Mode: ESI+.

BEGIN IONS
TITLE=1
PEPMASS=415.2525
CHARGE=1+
73.029 71 C3H5O2+
81.070 59 C6H9+
87.044 70 C4H7O2+
89.060 999 C4H9O2+
93.070 54 C7H9+
95.085 72 C7H11+
97.101 94 C7H13+
107.085 72 C8H11+
109.101 76 C8H13+
119.085 150 C9H11+
125.096 57 C8H13O+
133.086 528 C6H13O3+
177.112 94 C8H17O4+
213.165 54 C16H21+
254.202 62
255.210 145
396.298 58
397.309 232
END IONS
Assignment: [M+H]+ of C18H38O10; best candidate, uncertain: Nonaethylene glycol, OCCOCCOCCOCCOCCOCCOCCOCCOCCO. This scan alone may not settle the call. RT = 4.0 min.
Chance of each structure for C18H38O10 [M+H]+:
  0.66 Nonaethylene glycol, OCCOCCOCCOCCOCCOCCOCCOCCOCCO
  0.04 OCCOCCOCCOCCOCCOCC(O)CCC(CO)(CO)CO
  0.03 OCCOCCOCCOCC(COCCO)COCCOCCOCCO
  0.27 none of these

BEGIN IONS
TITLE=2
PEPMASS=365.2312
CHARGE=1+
67.054 150 C5H7+
71.086 161 C5H11+
81.070 149 C6H9+
93.070 165 C7H9+
95.085 156 C7H11+
99.080 155 C6H11O+
107.086 234 C8H11+
109.101 190 C8H13+
125.096 170 C8H13O+
165.091 393 C10H13O2+
171.102 131 C9H15O3+
193.122 851 C12H17O2+
237.109 222
245.190 133 C17H25O+
249.110 152
249.146 217
291.194 392 C18H27O3+
365.231 999 C21H33O5+ (precursor)
END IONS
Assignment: Composition C21H33O5+; not identified further. This scan alone may not settle the call. RT = 4.0 min

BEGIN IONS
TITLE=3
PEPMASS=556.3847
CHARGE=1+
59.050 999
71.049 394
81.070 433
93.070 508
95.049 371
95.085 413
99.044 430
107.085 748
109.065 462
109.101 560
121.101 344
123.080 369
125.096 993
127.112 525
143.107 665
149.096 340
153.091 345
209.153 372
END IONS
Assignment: Tentative formulas, best first: C30H54NO8+ (score 0.76, explains 100%). If C30H54NO8+: assigned ions: 209.153 C13H21O2+, 153.091 C9H13O2+, 149.096 C10H13O+, 143.107 C8H15O2+, 127.112 C8H15O+, 125.096 C8H13O+, 123.080 C8H11O+, 121.101 C9H13+, 109.101 C8H13+, 109.065 C7H9O+, 107.085 C8H11+, 99.044 C5H7O2+, 95.085 C7H11+, 95.049 C6H7O+, 93.070 C7H9+, 81.070 C6H9+, 71.049 C4H7O+, 59.050 C3H7O+. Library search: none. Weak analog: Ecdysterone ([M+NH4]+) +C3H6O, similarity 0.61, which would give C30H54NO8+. RT = 4.0 min

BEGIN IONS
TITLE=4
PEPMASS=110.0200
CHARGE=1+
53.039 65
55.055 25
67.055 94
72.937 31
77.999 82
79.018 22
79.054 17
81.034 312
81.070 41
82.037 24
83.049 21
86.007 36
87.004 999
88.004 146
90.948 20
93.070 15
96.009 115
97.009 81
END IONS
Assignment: No formula scored well. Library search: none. RT = 4.0 min

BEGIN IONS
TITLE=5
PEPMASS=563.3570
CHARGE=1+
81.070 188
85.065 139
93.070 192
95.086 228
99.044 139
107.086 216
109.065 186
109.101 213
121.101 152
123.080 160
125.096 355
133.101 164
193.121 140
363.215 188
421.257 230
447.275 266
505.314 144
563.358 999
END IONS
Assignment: Tentative formulas, best first: C32H51O8+ (score 0.84, explains 96%). If C32H51O8+: fragments: 505.314 C29H45O7+, 447.275 C26H39O6+, 421.257 C24H37O6+, 363.215 C21H31O5+, 133.101 C10H13+, 125.096 C8H13O+, 123.080 C8H11O+, 121.101 C9H13+, 109.101 C8H13+, 109.065 C7H9O+, 107.086 C8H11+, 99.044 C5H7O2+, 95.086 C7H11+, 93.070 C7H9+, 85.065 C5H9O+, 81.070 C6H9+. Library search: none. RT = 4.0 min

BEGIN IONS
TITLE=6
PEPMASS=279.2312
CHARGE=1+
57.070 321 C4H9+
67.055 349 C5H7+
69.070 160 C5H9+
79.054 116 C6H7+
81.070 538 C6H9+
89.023 369
93.070 311 C7H9+
95.086 497 C7H11+
103.039 999
107.086 264 C8H11+
109.101 340 C8H13+
121.101 238 C9H13+
123.117 144 C9H15+
127.112 122 C8H15O+
135.117 155 C10H15+
145.086 119
149.096 154 C10H13O+
279.232 265 C18H31O2+ (precursor)
END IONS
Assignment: Composition C18H31O2+; not identified further. RT = 4.2 min

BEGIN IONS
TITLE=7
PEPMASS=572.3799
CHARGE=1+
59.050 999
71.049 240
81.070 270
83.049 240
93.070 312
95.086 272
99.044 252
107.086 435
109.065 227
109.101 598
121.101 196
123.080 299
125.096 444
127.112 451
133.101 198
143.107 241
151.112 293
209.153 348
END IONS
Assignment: Tentative formulas, best first: C30H54NO9+ (score 0.70, explains 100%). If C30H54NO9+: assigned ions: 209.153 C13H21O2+, 151.112 C10H15O+, 143.107 C8H15O2+, 133.101 C10H13+, 127.112 C8H15O+, 125.096 C8H13O+, 123.080 C8H11O+, 121.101 C9H13+, 109.101 C8H13+, 109.065 C7H9O+, 107.086 C8H11+, 99.044 C5H7O2+, 95.086 C7H11+, 93.070 C7H9+, 83.049 C5H7O+, 81.070 C6H9+, 71.049 C4H7O+, 59.050 C3H7O+. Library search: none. RT = 4.2 min

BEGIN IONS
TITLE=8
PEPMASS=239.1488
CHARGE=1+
57.070 25
59.050 45 C3H7O+
69.070 29
73.029 131 C3H5O2+
81.070 46 C6H9+
89.060 999 C4H9O2+
90.063 24
95.085 47 C7H11+
105.033 114 C7H5O+
107.070 29
109.101 26
133.086 372 C6H13O3+
151.097 35
163.075 81
177.113 32
195.123 101 C8H19O5+
221.118 25
239.148 58 C10H23O6+ (precursor)
END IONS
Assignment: [M+H]+ of C10H22O6; best candidate, uncertain: pentaethylene glycol, OCCOCCOCCOCCOCCO. RT = 4.3 min.
Chance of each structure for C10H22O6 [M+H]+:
  0.65 pentaethylene glycol, OCCOCCOCCOCCOCCO
  0.35 none of these

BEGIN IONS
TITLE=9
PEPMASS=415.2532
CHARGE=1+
81.070 124 C6H9+
89.060 678 C4H9O2+
95.085 156 C7H11+
97.101 323 C7H13+
107.085 149 C8H11+
109.101 112 C8H13+
133.086 351 C6H13O3+
133.101 126 C10H13+
145.101 153 C11H13+
147.117 159 C11H15+
159.117 174 C12H15+
161.132 122 C12H17+
213.164 284 C16H21+
241.195 172
253.195 141
254.202 273
255.210 643
397.310 999
END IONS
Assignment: Composition C18H39O10+; not identified further. This scan alone may not settle the call. RT = 4.4 min

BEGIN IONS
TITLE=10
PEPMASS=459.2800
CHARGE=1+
59.050 38
73.029 96 C3H5O2+
81.070 53 C6H9+
87.044 82 C4H7O2+
89.060 999 C4H9O2+
93.070 43 C7H9+
95.085 68 C7H11+
99.044 38
99.081 40 C6H11O+
107.085 68 C8H11+
109.101 55 C8H13+
119.085 35
121.101 44 C9H13+
125.096 42 C8H13O+
133.086 518 C6H13O3+
149.096 34
177.112 117 C8H17O4+
447.347 48
END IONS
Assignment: [M+H]+ of C20H42O11; best candidate, uncertain: decaethylene glycol, OCCOCCOCCOCCOCCOCCOCCOCCOCCOCCO. RT = 4.4 min.
Chance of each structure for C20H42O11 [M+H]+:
  0.63 decaethylene glycol, OCCOCCOCCOCCOCCOCCOCCOCCOCCOCCO
  0.37 none of these

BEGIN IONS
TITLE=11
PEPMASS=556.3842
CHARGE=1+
59.050 999 C3H7O+
71.049 204 C4H7O+
81.070 194 C6H9+
83.049 156 C5H7O+
85.065 177 C5H9O+
93.070 412 C7H9+
95.085 173 C7H11+
107.085 353 C8H11+
109.065 177 C7H9O+
109.101 293 C8H13+
111.080 155 C7H11O+
123.080 192 C8H11O+
125.096 459 C8H13O+
127.112 350 C8H15O+
133.101 177 C10H13+
143.107 351 C8H15O2+
151.112 154 C10H15O+
209.153 178 C13H21O2+
END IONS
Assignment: Likely formula C30H50O8 ([M+NH4]+, ion C30H54NO8+). This ion alone may not settle the call. RT = 4.4 min

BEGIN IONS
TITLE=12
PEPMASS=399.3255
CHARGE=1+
73.029 999 C3H5O2+
81.070 267 C6H9+
89.060 979
95.086 389 C7H11+
107.086 220 C8H11+
109.101 266 C8H13+
121.101 229 C9H13+
133.086 511
133.101 181 C10H13+
135.117 283 C10H15+
147.117 247 C11H15+
149.133 176 C11H17+
161.132 338 C12H17+
175.148 245 C13H19+
189.164 194 C14H21+
203.179 164 C15H23+
215.180 231 C16H23+
399.327 782 C27H43O2+ (precursor)
END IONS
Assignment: [M+H-H2O]+ of C27H44O3; a weak lead is 3-hydroxy-5-cholestenoic acid, CC(CCCC(C)C1CCC2C3CC=C4CC(O)CCC4(C)C3CCC12C)C(=O)O or something close to it. RT = 4.7 min.
Chance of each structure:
  0.12 3-hydroxy-5-cholestenoic acid, CC(CCCC(C)C1CCC2C3CC=C4CC(O)CCC4(C)C3CCC12C)C(=O)O as [M+H-H2O]+
  0.04 3beta,12alpha-Dihydroxy-5beta-cholestan-26-oic acid, CC(CCCC(C)C1CCC2C3CCC4CC(O)CCC4(C)C3CC(O)C12C)C(=O)O as [M+H-2H2O]+
  0.03 3beta,7beta-Dihydroxy-5beta-cholestan-26-oic acid, CC(CCCC(C)C1CCC2C3C(O)CC4CC(O)CCC4(C)C3CCC12C)C(=O)O as [M+H-2H2O]+
  0.81 none of these

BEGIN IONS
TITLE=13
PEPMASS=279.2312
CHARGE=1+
57.070 279 C4H9+
67.055 435 C5H7+
69.070 158 C5H9+
71.086 85 C5H11+
79.054 87 C6H7+
81.070 579 C6H9+
93.070 140 C7H9+
95.086 527 C7H11+
107.086 118 C8H11+
109.101 443 C8H13+
121.101 135 C9H13+
123.117 219 C9H15+
127.112 98 C8H15O+
135.117 106 C10H15+
139.112 88 C9H15O+
149.023 999
169.122 364 C10H17O2+
279.231 329 C18H31O2+ (precursor)
END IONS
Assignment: Composition C18H31O2+; not identified further. Likely class: Fatty Acyls. RT = 4.7 min

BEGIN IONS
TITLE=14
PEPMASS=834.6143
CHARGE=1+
57.070 401 C4H9+
69.070 62 C5H9+
71.086 394 C5H11+
73.065 82 C4H9O+
83.086 32
85.101 253 C6H13+
87.044 168 C4H7O2+
89.060 999 C4H9O2+
97.101 36
99.117 35
111.117 51 C8H15+
113.132 27
117.091 89 C6H13O2+
131.070 39
133.086 549 C6H13O3+
177.112 173 C8H17O4+
221.138 29
447.347 52 C28H47O4+
END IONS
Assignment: Likely formula C41H84O15 ([M+NH4]+, ion C41H88NO15+). RT = 4.7 min.
Chance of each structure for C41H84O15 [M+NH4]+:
  0.28 CCCCCCCCCCCCCOCCOCCOCCOCCOCCOCCOCCOCCOCCOCCOCCOCCOCCOCCO
  0.06 CC(C)CCCCCCCCCCOCCOCCOCCOCCOCCOCCOCCOCCOCCOCCOCCOCCOCCOCCO
  0.66 none of these

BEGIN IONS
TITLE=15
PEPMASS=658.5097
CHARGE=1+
57.070 403 C4H9+
69.070 56 C5H9+
71.086 415 C5H11+
73.065 68 C4H9O+
85.101 281 C6H13+
87.044 96 C4H7O2+
89.060 999 C4H9O2+
97.101 30
99.117 42 C7H15+
111.117 42 C8H15+
113.132 38
117.091 79 C6H13O2+
131.070 26
133.086 633 C6H13O3+
177.112 187 C8H17O4+
221.139 37
315.290 23
447.347 26
END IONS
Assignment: [M+NH4]+ of C33H68O11; a weak lead is C13-Alcohol-10-ethoxylate, CCCCCCCCCCCCCOCCOCCOCCOCCOCCOCCOCCOCCOCCOCCO or something close to it. RT = 4.8 min.
Chance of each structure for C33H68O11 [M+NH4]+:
  0.38 C13-Alcohol-10-ethoxylate, CCCCCCCCCCCCCOCCOCCOCCOCCOCCOCCOCCOCCOCCOCCO
  0.04 CC(C)CCCCCCCCCCOCCOCCOCCOCCOCCOCCOCCOCCOCCOCCO
  0.58 none of these

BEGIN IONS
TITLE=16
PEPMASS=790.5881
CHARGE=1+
57.070 310 C4H9+
69.070 29
71.086 325 C5H11+
73.065 71 C4H9O+
85.101 216 C6H13+
87.044 139 C4H7O2+
89.060 999 C4H9O2+
97.101 22
99.117 43 C7H15+
111.117 22
113.132 30
117.091 79 C6H13O2+
131.070 37
133.086 547 C6H13O3+
175.096 23
177.112 154 C8H17O4+
183.211 31
221.139 21
END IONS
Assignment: Likely formula C39H80O14 ([M+NH4]+, ion C39H84NO14+). RT = 4.9 min.
Chance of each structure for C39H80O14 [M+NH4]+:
  0.26 CCCCCCCCCCCCCOCCOCCOCCOCCOCCOCCOCCOCCOCCOCCOCCOCCOCCO
  0.05 CC(C)CCCCCCCCCCOCCOCCOCCOCCOCCOCCOCCOCCOCCOCCOCCOCCOCCO
  0.69 none of these

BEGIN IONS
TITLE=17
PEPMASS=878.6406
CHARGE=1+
57.070 259 C4H9+
69.070 27
71.086 280 C5H11+
73.065 83 C4H9O+
85.101 180 C6H13+
87.044 167 C4H7O2+
89.060 999 C4H9O2+
99.117 34
111.117 19
113.132 26
117.091 94 C6H13O2+
131.070 42 C6H11O3+
133.086 524 C6H13O3+
175.097 28
177.112 153 C8H17O4+
183.211 34
221.139 25
447.347 35
END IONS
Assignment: [M+NH4]+ of C43H88O16; a weak lead is CCCCCCCCCCCCCOCCOCCOCCOCCOCCOCCOCCOCCOCCOCCOCCOCCOCCOCCOCCO or something close to it. RT = 5.0 min.
Chance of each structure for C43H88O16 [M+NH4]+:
  0.28 CCCCCCCCCCCCCOCCOCCOCCOCCOCCOCCOCCOCCOCCOCCOCCOCCOCCOCCOCCO
  0.07 CC(C)CCCCCCCCCCOCCOCCOCCOCCOCCOCCOCCOCCOCCOCCOCCOCCOCCOCCOCCO
  0.65 none of these

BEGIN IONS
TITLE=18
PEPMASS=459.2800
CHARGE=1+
71.086 24
73.029 79 C3H5O2+
81.070 19
87.044 71 C4H7O2+
89.060 999 C4H9O2+
90.063 19
93.070 22
95.086 32
99.081 22
107.086 25
109.101 21
125.096 20
131.070 20
133.086 501 C6H13O3+
151.112 32
177.112 115 C8H17O4+
307.226 43 C19H31O3+
447.348 33
END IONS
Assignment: [M+H]+ of C20H42O11; best candidate, uncertain: decaethylene glycol, OCCOCCOCCOCCOCCOCCOCCOCCOCCOCCO. Likely class: Organooxygen compounds. RT = 5.0 min.
Chance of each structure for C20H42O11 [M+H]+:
  0.66 decaethylene glycol, OCCOCCOCCOCCOCCOCCOCCOCCOCCOCCO
  0.34 none of these

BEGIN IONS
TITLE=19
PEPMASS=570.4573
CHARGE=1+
57.070 224 C4H9+
71.086 227 C5H11+
73.065 34
85.101 161 C6H13+
87.044 45 C4H7O2+
89.060 999 C4H9O2+
90.063 20
99.117 28
113.132 20
117.091 29
133.086 599 C6H13O3+
134.089 19
177.112 174 C8H17O4+
183.211 26
221.139 28
283.174 20
371.228 92 C16H35O9+
553.431 24
END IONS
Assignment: [M+NH4]+ of C29H60O9; a weak lead is CCCCCCCCCCCCCOCCOCCOCCOCCOCCOCCOCCOCCO or something close to it. RT = 5.0 min.
Chance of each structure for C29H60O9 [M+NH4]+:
  0.41 CCCCCCCCCCCCCOCCOCCOCCOCCOCCOCCOCCOCCO
  0.10 CC(C)CCCCCCCCCCOCCOCCOCCOCCOCCOCCOCCOCCO
  0.49 none of these

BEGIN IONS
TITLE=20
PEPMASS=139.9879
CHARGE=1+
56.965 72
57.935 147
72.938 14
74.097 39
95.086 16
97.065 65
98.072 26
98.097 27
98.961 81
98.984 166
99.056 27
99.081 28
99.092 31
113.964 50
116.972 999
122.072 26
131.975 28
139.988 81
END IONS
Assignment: Probably not a sample metabolite as such: nickel adduct ion, NiC4H6N2+. RT = 5.1 min

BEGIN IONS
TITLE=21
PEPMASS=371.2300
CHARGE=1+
71.086 14
73.029 96 C3H5O2+
73.065 12
81.070 15
87.044 48 C4H7O2+
89.060 999 C4H9O2+
90.063 21
93.070 21
95.086 21
107.070 16
109.101 11
121.101 11
131.070 15
133.086 526 C6H13O3+
177.112 104 C8H17O4+
239.150 12
283.175 17
327.200 50 C14H31O8+
END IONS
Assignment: [M+H]+ of C16H34O9; probably Octaethylene glycol, OCCOCCOCCOCCOCCOCCOCCOCCO or a near isomer. RT = 5.1 min.
Chance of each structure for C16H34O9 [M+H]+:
  0.46 Octaethylene glycol, OCCOCCOCCOCCOCCOCCOCCOCCO
  0.54 none of these

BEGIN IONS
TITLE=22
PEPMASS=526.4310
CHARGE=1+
57.070 238 C4H9+
71.086 250 C5H11+
73.065 37
85.101 154 C6H13+
87.044 36
89.060 999
90.063 17
99.117 31
113.132 27
117.091 23
133.086 579
177.112 154
183.211 31
221.139 30
239.149 23
283.174 21
327.201 137 C14H31O8+
509.405 49 C27H57O8+
END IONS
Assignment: [M+NH4]+ of C27H56O8; a weak lead is CCCCCCCCCCCCCOCCOCCOCCOCCOCCOCCOCCO or something close to it. RT = 5.1 min.
Chance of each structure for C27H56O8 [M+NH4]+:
  0.69 CCCCCCCCCCCCCOCCOCCOCCOCCOCCOCCOCCO
  0.04 CC(C)CCCCCCCCCCOCCOCCOCCOCCOCCOCCOCCO
  0.27 none of these

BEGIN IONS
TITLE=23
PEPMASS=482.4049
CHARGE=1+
57.070 183 C4H9+
71.086 199 C5H11+
73.065 20
85.101 132 C6H13+
87.044 25
89.060 999
99.117 23
113.132 21
133.086 558
151.096 15
177.112 177
183.211 28
195.123 36
221.139 15
239.149 31
283.175 286 C12H27O7+
284.178 17
465.379 85 C25H53O7+
END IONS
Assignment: Likely formula C25H52O7 ([M+NH4]+, ion C25H56NO7+). RT = 5.1 min.
Chance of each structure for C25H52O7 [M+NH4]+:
  0.28 CCCCCCCCCCCCCOCCOCCOCCOCCOCCOCCO
  0.06 CCCCCCCCCCCC(C)OCCOCCOCCOCCOCCOCCO (in silico)
  0.66 none of these

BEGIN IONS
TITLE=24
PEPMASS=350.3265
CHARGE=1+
57.070 246 C4H9+
71.086 229 C5H11+
85.101 153 C6H13+
89.060 928
90.063 14
99.117 18
107.070 49 C4H11O3+
113.132 10
133.086 160
151.097 999 C6H15O4+
152.100 27
333.300 32
END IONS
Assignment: [M+NH4]+ of C19H40O4; a weak lead is 2-[2-(2-tridecoxyethoxy)ethoxy]ethanol, CCCCCCCCCCCCCOCCOCCOCCO or something close to it. RT = 5.1 min.
Chance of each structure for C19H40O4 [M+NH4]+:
  0.59 2-[2-(2-tridecoxyethoxy)ethoxy]ethanol, CCCCCCCCCCCCCOCCOCCOCCO
  0.07 2-[2-[2-(11-methyldodecoxy)ethoxy]ethoxy]ethanol, CC(C)CCCCCCCCCCOCCOCCOCCO
  0.34 none of these

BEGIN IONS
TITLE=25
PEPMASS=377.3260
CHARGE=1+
57.070 275 C4H9+
69.070 10
71.086 258 C5H11+
73.065 15
85.101 159 C6H13+
89.060 999
90.063 20
99.117 17
107.070 71 C4H11O3+
133.086 408
134.089 13
151.097 74 C6H15O4+
177.112 71
195.123 386 C8H19O5+
196.126 18
377.326 17 C21H45O5+ (precursor)
END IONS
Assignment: [M+H]+ of C21H44O5; a weak lead is 2-[2-[2-(2-tridecoxyethoxy)ethoxy]ethoxy]ethanol, CCCCCCCCCCCCCOCCOCCOCCOCCO or something close to it. RT = 5.1 min.
Chance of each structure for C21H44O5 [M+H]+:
  0.58 2-[2-[2-(2-tridecoxyethoxy)ethoxy]ethoxy]ethanol, CCCCCCCCCCCCCOCCOCCOCCOCCO
  0.42 none of these

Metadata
Source given for the study: environmental samples
Acquired on: Q Exactive
Preparation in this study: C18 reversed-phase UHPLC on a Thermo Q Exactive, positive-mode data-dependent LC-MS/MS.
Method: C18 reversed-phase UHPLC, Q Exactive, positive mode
Data set: EMP 500 Metabolomics
